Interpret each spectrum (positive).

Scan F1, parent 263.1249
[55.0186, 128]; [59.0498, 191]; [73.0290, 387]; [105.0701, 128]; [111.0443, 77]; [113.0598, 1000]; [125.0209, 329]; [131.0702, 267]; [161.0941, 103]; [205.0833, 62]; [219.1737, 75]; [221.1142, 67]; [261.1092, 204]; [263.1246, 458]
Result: By mass alone: 113.0598 C6H9O2+, 111.0443 C6H7O2+, 105.0701 C8H9+, 73.0290 C3H5O2+, 59.0498 C3H7O+, 55.0186 C3H3O+. RT = 750 s

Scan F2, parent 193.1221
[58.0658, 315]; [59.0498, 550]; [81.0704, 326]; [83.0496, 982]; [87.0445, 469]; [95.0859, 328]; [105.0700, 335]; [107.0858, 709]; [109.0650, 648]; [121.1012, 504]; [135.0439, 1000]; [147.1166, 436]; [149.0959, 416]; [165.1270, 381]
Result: By mass alone: 147.1166 C11H15+, 121.1012 C9H13+, 109.0650 C7H9O+, 107.0858 C8H11+, 105.0700 C8H9+, 95.0859 C7H11+, 87.0445 C4H7O2+, 83.0496 C5H7O+, 81.0704 C6H9+, 59.0498 C3H7O+, 58.0658 C3H8N+. RT = 746 s

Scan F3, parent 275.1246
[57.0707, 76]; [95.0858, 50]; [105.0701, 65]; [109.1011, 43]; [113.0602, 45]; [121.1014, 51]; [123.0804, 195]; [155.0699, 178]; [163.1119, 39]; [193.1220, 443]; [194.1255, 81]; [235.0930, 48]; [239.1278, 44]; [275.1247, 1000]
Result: By mass alone: 163.1119 C11H15O+, 121.1014 C9H13+, 113.0602 C6H9O2+, 109.1011 C8H13+, 105.0701 C8H9+, 95.0858 C7H11+, 57.0707 C4H9+. RT = 748 s

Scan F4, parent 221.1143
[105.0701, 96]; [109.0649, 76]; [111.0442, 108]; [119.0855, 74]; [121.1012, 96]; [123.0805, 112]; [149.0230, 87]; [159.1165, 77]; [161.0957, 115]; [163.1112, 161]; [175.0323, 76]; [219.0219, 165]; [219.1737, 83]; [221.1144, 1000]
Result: By mass alone: 121.1012 C9H13+, 111.0442 C6H7O2+, 109.0649 C7H9O+. RT = 749 s

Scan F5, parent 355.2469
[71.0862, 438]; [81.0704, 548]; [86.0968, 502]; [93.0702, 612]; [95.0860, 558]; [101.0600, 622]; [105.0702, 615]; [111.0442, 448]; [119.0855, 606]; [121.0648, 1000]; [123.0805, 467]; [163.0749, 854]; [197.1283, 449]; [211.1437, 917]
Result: By mass alone: 119.0855 C9H11+, 111.0442 C6H7O2+, 105.0702 C8H9+, 101.0600 C5H9O2+, 95.0860 C7H11+, 93.0702 C7H9+, 86.0968 C5H12N+, 81.0704 C6H9+, 71.0862 C5H11+. RT = 746 s

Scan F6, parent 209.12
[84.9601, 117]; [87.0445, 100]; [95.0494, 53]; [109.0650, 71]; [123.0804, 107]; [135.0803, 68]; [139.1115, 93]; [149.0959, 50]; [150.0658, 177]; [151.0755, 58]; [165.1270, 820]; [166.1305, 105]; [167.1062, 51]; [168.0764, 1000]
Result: No confident match or formula. RT = 749 s

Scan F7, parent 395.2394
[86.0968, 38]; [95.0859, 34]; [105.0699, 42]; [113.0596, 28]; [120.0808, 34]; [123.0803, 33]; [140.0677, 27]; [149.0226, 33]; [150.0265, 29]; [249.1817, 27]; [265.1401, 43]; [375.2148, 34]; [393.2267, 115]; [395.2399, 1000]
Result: By mass alone: 120.0808 C8H10N+, 105.0699 C8H9+, 95.0859 C7H11+, 86.0968 C5H12N+. RT = 745 s

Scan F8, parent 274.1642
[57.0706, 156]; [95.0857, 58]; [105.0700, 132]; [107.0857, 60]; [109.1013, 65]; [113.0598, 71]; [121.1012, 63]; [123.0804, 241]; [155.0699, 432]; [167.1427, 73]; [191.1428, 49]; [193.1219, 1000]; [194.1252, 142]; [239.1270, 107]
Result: By mass alone: 121.1012 C9H13+, 113.0598 C6H9O2+, 109.1013 C8H13+, 107.0857 C8H11+, 105.0700 C8H9+, 95.0857 C7H11+, 57.0706 C4H9+. RT = 747 s

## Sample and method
Organism: Nostoc punctiforme
MS platform: Q Exactive
Preparation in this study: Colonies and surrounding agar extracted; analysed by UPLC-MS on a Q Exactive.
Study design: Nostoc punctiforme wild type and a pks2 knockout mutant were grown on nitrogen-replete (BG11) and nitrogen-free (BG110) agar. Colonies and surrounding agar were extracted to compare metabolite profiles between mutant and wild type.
Strain: ATCC 29133 (PCC 73102)
Genotype: wild type
Medium: BG110 agar (no nitrogen)
Extract: colony and surrounding agar
Title: Nostoc punctiforme ATCC 29133
MassIVE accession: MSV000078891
